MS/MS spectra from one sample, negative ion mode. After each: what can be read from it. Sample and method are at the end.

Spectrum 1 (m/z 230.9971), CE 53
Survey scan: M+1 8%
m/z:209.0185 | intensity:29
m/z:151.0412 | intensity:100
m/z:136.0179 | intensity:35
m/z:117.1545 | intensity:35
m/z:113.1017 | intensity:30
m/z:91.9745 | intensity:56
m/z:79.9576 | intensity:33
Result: Likely formula C8H8O6S ([M-H]-, ion C8H7O6S-). This scan alone may not settle the call. Confidence 0.91. RT 137 s.
Peak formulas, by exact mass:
- 136.0179: C7H4O3-•
- 151.0412: C8H7O3- loss of SO3

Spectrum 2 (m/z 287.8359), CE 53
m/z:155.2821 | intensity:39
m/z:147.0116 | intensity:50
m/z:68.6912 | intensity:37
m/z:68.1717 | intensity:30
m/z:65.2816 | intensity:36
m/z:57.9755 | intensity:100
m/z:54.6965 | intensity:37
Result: Reads as inorganic or metal-containing ion. This scan alone may not settle the call. Confidence 0.78. RT 138 s.

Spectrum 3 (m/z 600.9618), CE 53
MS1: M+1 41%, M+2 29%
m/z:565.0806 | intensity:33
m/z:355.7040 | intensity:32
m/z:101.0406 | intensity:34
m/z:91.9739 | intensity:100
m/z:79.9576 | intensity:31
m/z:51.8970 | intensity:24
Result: Reads as inorganic or metal-containing ion. Confidence 0.65. RT 138 s.

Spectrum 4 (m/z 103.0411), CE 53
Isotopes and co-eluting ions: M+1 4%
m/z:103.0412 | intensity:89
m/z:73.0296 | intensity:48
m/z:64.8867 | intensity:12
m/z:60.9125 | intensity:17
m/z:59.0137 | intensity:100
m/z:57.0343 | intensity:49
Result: No confident formula. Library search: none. RT 140 s.

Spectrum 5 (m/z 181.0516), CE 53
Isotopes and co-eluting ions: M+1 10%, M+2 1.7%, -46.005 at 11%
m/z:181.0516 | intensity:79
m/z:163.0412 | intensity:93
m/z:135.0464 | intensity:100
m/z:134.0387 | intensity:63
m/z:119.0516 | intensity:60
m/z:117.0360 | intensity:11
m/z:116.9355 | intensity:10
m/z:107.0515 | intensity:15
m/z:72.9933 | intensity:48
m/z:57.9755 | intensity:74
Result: Precursor loses H2O to 163.0412, CH2O2 to 135.0464, CH2O2 + H2O to 117.0360, C2H2O3 to 107.0515. No confident formula. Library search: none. RT 140 s.

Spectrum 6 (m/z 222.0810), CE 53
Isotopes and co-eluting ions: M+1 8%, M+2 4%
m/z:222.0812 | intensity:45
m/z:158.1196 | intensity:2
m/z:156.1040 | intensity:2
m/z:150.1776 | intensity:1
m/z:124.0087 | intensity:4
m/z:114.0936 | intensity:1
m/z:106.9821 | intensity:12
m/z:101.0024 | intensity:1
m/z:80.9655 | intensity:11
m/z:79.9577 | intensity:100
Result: Reads as inorganic or metal-containing ion. Confidence 0.80. RT 141 s.

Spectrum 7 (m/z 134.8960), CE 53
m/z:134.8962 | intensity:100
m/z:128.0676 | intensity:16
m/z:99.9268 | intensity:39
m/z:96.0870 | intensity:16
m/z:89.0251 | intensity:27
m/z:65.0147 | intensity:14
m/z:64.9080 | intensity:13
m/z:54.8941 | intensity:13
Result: Reads as inorganic or metal-containing ion. This scan alone may not settle the call. Confidence 0.78. RT 141 s.

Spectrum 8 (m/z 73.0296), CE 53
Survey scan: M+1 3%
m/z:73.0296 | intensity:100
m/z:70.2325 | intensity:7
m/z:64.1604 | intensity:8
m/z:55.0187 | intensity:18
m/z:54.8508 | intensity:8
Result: Ion formula probably C3H5O2-. This scan alone may not settle the call. RT 144 s.

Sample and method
Organism or sample type: Rattus norvegicus
Instrument: Thermo Q Exactive Orbitrap
Preparation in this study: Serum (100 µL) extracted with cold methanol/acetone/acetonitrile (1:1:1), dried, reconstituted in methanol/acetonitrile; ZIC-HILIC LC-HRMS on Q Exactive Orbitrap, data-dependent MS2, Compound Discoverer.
Treatment: vehicle (saline)
Time: 3 weeks treatment
Health: control (group housed)
Material: serum
Run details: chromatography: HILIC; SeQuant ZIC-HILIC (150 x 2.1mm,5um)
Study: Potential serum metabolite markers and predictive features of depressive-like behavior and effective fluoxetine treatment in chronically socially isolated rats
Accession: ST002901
